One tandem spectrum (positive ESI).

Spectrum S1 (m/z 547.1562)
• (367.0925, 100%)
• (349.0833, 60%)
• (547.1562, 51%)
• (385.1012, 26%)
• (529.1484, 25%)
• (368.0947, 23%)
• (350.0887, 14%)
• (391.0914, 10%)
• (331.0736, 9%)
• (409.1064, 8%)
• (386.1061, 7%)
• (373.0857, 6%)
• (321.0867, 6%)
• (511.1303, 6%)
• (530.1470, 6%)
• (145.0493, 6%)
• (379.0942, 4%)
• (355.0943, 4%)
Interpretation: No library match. No confident formula. Precursor loses C6H10O5 to 385.1012, C6H12O6 to 367.0925. It comes off at 2.6 min.

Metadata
Source: Homo sapiens
Instrument: impact
Sample metadata: clinical group: Crohn's disease; material: feces; treatment: surgery (ileocolonic resection or colectomy)
Data set: SEED Grants - IBD Fecal
Accession: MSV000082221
